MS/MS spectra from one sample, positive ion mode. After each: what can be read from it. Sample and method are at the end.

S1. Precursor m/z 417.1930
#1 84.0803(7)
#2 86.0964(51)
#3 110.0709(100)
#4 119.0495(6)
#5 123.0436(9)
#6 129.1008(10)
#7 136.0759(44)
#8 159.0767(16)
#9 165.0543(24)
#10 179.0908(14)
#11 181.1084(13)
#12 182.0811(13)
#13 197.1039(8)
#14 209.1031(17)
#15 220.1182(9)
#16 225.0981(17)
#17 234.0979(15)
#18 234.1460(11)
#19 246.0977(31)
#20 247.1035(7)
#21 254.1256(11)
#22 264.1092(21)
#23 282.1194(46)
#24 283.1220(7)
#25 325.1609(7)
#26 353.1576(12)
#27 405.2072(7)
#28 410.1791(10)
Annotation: Low-mass fragments fit 136.0759 C8H10NO+, 123.0436 C7H7O2+, 110.0709 C5H8N3+, 86.0964 C5H12N+, 84.0803 C5H10N+. Possible markers: 136.0759 (tyrosine immonium), 110.0709 (histidine immonium), 86.0964 (leucine or isoleucine immonium). Retention time: 3.0 min.

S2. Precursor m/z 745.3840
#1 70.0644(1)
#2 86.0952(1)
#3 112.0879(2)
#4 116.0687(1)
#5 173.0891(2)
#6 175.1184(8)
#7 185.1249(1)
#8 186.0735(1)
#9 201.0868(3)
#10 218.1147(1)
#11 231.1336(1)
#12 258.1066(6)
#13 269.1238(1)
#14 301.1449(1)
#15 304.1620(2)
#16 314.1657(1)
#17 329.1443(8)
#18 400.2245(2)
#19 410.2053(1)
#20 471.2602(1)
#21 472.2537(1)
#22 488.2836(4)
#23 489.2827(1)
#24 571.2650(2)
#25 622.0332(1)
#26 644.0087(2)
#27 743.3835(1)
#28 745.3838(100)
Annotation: Low-mass fragments fit 70.0644 C4H8N+. Retention time: 3.0 min.

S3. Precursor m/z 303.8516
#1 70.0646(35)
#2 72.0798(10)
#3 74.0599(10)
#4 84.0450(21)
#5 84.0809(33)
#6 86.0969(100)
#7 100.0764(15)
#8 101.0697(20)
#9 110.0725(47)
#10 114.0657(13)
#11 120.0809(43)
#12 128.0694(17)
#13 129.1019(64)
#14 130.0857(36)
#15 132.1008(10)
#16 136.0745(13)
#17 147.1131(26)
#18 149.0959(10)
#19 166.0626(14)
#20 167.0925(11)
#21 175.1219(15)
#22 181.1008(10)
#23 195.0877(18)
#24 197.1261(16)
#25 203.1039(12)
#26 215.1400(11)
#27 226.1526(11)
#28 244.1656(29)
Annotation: Low-mass fragments fit 86.0969 C5H12N+, 84.0809 C5H10N+, 84.0450 C4H6NO+, 74.0599 C3H8NO+, 70.0646 C4H8N+. Possible markers: 86.0969 (leucine or isoleucine immonium), 84.0809 (lysine or pipecolate immonium), 84.0450 (glutamate or glutamine fragment). Retention time: 3.0 min.

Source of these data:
Species: Acinonyx jubatus
MS platform: maXis
Preparation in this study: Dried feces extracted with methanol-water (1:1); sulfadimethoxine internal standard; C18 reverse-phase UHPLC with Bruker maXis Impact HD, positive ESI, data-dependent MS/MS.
Time: Pre-transition
Health: healthy
Material: feces
Method: C18 positive ESI maXis
Treatment: diet change to new meat diet
Dataset: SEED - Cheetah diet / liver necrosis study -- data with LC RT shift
